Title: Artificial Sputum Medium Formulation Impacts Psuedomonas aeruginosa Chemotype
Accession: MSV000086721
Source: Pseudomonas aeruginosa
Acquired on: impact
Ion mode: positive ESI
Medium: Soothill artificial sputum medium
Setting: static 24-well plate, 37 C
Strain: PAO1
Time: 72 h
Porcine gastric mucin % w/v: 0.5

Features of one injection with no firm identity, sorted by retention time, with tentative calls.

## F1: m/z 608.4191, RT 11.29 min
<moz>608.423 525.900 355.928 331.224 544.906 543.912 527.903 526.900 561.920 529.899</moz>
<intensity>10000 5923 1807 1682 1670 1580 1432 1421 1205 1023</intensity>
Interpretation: Ion formula probably C36H60NNaO3P+. This ion alone may not settle the call. Much of the strong signal is not assigned to this ion.

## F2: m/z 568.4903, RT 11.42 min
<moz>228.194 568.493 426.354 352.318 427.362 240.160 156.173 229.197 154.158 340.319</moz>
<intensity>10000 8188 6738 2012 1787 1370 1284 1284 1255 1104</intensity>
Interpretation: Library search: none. Tentative formulas, best first: C34H66NO5+ (66% of fragment height). If C34H66NO5+: peaks explained: 426.354 C25H48NO4+, 352.318 C22H42NO2+, 340.319 C21H42NO2+, 240.160 C13H22NO3+, 228.194 C13H26NO2+, 154.158 C10H20N+.

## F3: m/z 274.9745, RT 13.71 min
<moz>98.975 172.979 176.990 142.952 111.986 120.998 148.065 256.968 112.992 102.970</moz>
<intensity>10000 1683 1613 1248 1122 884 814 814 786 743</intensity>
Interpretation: Likely inorganic or metal-containing ion.

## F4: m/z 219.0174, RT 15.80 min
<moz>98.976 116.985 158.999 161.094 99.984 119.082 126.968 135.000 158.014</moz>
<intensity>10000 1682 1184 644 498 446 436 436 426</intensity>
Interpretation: Likely inorganic or metal-containing ion.

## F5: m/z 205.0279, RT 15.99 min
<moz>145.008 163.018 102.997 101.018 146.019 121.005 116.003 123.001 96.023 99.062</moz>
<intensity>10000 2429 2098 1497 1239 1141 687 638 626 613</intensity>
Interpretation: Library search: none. Formula: undetermined. Precursor loses C2H2O to 163.018, C2H4O2 to 145.008.
